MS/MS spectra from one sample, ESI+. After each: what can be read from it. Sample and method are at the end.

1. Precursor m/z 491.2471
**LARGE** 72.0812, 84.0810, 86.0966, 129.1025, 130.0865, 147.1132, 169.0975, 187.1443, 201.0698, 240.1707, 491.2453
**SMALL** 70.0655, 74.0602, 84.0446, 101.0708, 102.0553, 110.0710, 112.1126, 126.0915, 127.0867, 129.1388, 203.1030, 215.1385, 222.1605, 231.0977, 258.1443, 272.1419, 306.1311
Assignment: By mass alone: 169.0975 C8H13N2O2+, 147.1132 C6H15N2O2+, 130.0865 C6H12NO2+, 129.1388 C7H17N2+, 127.0867 C6H11N2O+, 126.0915 C7H12NO+, 112.1126 C7H14N+, 110.0710 C5H8N3+, 102.0553 C4H8NO2+, 101.0708 C4H9N2O+, 86.0966 C5H12N+, 84.0810 C5H10N+, 84.0446 C4H6NO+, 74.0602 C3H8NO+, 72.0812 C4H10N+, 70.0655 C4H8N+. No formula scored well. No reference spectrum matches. Eluted at 0.3 min.

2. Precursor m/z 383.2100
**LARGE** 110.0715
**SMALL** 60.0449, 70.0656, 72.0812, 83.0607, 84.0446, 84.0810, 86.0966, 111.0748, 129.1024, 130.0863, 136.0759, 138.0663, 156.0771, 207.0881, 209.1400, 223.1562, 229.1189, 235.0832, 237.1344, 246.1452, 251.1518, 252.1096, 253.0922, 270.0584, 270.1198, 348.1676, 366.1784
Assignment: By mass alone: 136.0759 C8H10NO+, 110.0715 C5H8N3+, 86.0966 C5H12N+, 84.0810 C5H10N+, 70.0656 C4H8N+. No formula scored well. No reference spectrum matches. Eluted at 0.4 min.

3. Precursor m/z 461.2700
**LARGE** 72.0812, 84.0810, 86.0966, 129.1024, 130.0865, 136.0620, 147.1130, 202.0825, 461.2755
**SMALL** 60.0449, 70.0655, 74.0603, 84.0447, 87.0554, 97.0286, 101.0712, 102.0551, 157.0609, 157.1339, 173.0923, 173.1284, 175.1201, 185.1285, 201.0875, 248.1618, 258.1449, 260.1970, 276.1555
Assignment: By mass alone: 173.0923 C7H13N2O3+, 157.1339 C8H17N2O+, 157.0609 C6H9N2O3+, 147.1130 C6H15N2O2+, 136.0620 C5H6N5+, 130.0865 C6H12NO2+, 102.0551 C4H8NO2+, 101.0712 C4H9N2O+, 97.0286 C5H5O2+, 87.0554 C3H7N2O+, 86.0966 C5H12N+, 84.0810 C5H10N+, 84.0447 C4H6NO+, 74.0603 C3H8NO+, 72.0812 C4H10N+, 70.0655 C4H8N+, 60.0449 C2H6NO+. No formula scored well. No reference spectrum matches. Eluted at 0.3 min.

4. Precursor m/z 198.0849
**LARGE** 72.0811 [C4H10N+ loss of C2H3N2NaO3], 84.0446 [C4H6NO+ loss of C2H7N2NaO2], 84.0810 [C5H10N+ loss of CH3N2NaO3], 86.0966 [C5H12N+ loss of CHN2NaO3], 110.0714 [C5H8N3+ loss of CH5NaO3], 129.0662 [C5H9N2O2+ loss of CH4NNaO], 138.0528 [C5H9NNaO2+ loss of CH4N2O], 153.0637 [C5H10N2NaO2+ loss of CH3NO], 181.0587 [C6H10N2NaO3+ loss of NH3], 198.0856 [precursor]
**SMALL** 60.0813 [C3H10N+ loss of C3H3N2NaO3], 69.0702 [C5H9+ loss of CH4N3NaO3], 70.0655 [C4H8N+ loss of C2H5N2NaO3], 84.9599, 95.0606 [C5H7N2+ loss of CH6NNaO3], 100.1122, 110.0239 [C5H4NO2+ loss of CH9N2NaO], 129.1024, 139.0157, 152.0708, 155.0794 [C5H12N2NaO2+ loss of HNCO], 156.9752, 170.0298, 170.9908, 174.9848, 179.9917, 189.0012, 189.0358
Assignment: Tentatively Citrulline, NC(=O)NCCCC(N)C(=O)O (C6H13N3O3, [M+Na]+). Class: Carboxylic acids and derivatives. Confidence 0.65. Eluted at 0.3 min.
Structure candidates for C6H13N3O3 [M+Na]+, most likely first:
0.65 Citrulline, NC(=O)NCCCC(N)C(=O)O
0.35 other

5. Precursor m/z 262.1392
**LARGE** 84.0810 [C5H10N+ loss of C5H10N2O5], 86.0966 [C5H12N+ loss of C5H8N2O5], 129.1024, 130.0865 [C6H12NO2+ loss of C4H8N2O3], 147.1130 [C6H15N2O2+ loss of C4H5NO3]
**SMALL** 70.0655 [C4H8N+ loss of C6H12N2O5], 72.0811, 84.0446 [C4H6NO+ loss of C6H14N2O4], 85.0286 [C4H5O2+ loss of C6H15N3O3], 85.0843, 87.0999, 88.0395 [C3H6NO2+ loss of C7H14N2O3], 101.1074 [C5H13N2+ loss of C5H7NO5], 102.0551, 128.0708 [C6H10NO2+ loss of C4H10N2O3], 130.0502 [C5H8NO3+ loss of C5H12N2O2], 130.1060, 131.0900, 147.0768 [C5H11N2O3+ loss of C5H9NO2], 148.0607 [C5H10NO4+ loss of C5H10N2O], 148.1166, 185.0560, 199.1077 [C9H15N2O3+ loss of CH5NO2], 199.9902, 209.0921 [C10H13N2O3+ loss of 2 H2O + NH3], 244.1305 [C10H18N3O4+ loss of H2O], 245.1133 [C10H17N2O5+ loss of NH3], 262.1406 [precursor]
Assignment: [M+H]+ of C10H19N3O5; a weak lead is Alpha-Aspartyl-lysine, NCCCCC(NC(=O)C(N)CC(=O)O)C(=O)O or something close to it. Class: Carboxylic acids and derivatives. Confidence 0.66. Eluted at 0.3 min.
Structure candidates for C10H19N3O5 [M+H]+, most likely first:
0.37 Alpha-Aspartyl-lysine, NCCCCC(NC(=O)C(N)CC(=O)O)C(=O)O
0.05 H-Lys-Asp-OH, NCCCCC(N)C(=O)NC(CC(=O)O)C(=O)O
0.58 other

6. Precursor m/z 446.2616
**LARGE** 70.0656 [C4H8N+], 72.0812 [C4H10N+], 84.0810 [C5H10N+], 86.0966 [C5H12N+], 129.1024, 130.0865 [C6H12NO2+], 147.1131 [C6H15N2O2+], 446.2610 [precursor]
**SMALL** 84.0446 [C4H6NO+], 101.0711 [C4H9N2O+], 102.0552 [C4H8NO2+], 110.0715 [C5H8N3+], 130.0506 [C5H8NO3+], 143.1182 [C7H15N2O+], 147.0767 [C5H11N2O3+], 157.1343 [C8H17N2O+], 158.0927 [C6H12N3O2+], 159.0774 [C6H11N2O3+], 171.1130 [C8H15N2O2+], 173.1290 [C8H17N2O2+], 175.0873 [C10H11N2O+], 175.1190 [C6H15N4O2+], 187.0720 [C7H11N2O4+], 201.1235 [C9H17N2O3+], 246.1816 [C11H24N3O3+], 260.1971 [C12H26N3O3+ loss of C7H10N2O4], 272.1396, 331.1395
Assignment: Ion C19H36N5O7+, likely [M+H]+ of C19H35N5O7; structure open. Confidence 0.90. Eluted at 0.3 min.

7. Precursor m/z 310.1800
**LARGE** 70.0655 [C4H8N+], 84.0810 [C5H10N+], 102.0915 [C5H12NO+], 136.0759 [C8H10NO+ loss of C12H14O], 213.1237, 310.1766
**SMALL** 72.0812 [C4H10N+], 83.0607, 84.0446 [C4H6NO+], 86.0966 [C5H12N+], 88.0394 [C3H6NO2+], 98.0601 [C5H8NO+], 102.0551 [C4H8NO2+], 110.0714, 116.0708 [C5H10NO2+ loss of C15H14], 126.0551 [C6H8NO2+ loss of C14H16], 129.1024, 130.0501, 130.0865 [C6H12NO2+ loss of C14H12], 147.0766, 147.1130, 148.0607, 167.1183, 182.0813, 195.1131, 214.1269, 247.1080, 292.1296
Assignment: Best ion formula, uncertain: C20H24NO2+. The call may need more than this one scan. Confidence 0.74. Eluted at 0.4 min.

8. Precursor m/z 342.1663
**LARGE** 70.0655 [C4H8N+], 199.1080 [C9H15N2O3+ loss of C6H9NO3], 227.1030 [C10H15N2O4+ loss of C5H9NO2]
**SMALL** 84.0445, 84.0810 [C5H10N+], 102.0552, 110.0714 [C5H8N3+], 116.0708 [C5H10NO2+], 129.1024, 156.0769, 213.1235, 228.1057, 245.1138, 342.1661 [precursor]
Assignment: [M+H]+ of C15H23N3O6; probably Pro-Glu-Pro, O=C(O)CCC(NC(=O)C1CCCN1)C(=O)N1CCCC1C(=O)O or a near isomer. Class: Polypeptides. Confidence 0.73. Eluted at 0.3 min.
Structure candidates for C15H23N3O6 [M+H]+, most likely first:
0.73 Pro-Glu-Pro, O=C(O)CCC(NC(=O)C1CCCN1)C(=O)N1CCCC1C(=O)O
0.27 other

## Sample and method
Organism or sample type: Mus musculus
Instrument: Q Exactive
Study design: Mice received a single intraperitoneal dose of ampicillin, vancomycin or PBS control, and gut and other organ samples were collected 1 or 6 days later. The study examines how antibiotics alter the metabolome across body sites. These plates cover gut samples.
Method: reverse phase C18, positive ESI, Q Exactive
Extract: methanol-water (1:1)
Material: caecum
Study: ABX 3D Mouse Plates 1-16
Repository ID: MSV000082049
